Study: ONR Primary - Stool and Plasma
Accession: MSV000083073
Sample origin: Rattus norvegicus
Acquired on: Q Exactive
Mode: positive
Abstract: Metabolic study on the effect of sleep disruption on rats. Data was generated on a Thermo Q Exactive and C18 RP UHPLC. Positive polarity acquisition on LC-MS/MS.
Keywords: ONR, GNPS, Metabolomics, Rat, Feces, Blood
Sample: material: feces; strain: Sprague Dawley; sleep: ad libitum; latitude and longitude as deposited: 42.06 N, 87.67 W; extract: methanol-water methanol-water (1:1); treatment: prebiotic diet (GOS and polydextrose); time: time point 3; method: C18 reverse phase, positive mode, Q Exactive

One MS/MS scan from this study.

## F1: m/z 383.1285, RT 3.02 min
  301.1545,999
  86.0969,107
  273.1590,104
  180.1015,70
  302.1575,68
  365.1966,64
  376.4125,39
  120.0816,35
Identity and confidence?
Low-mass fragments fit 86.0969 C5H12N+.
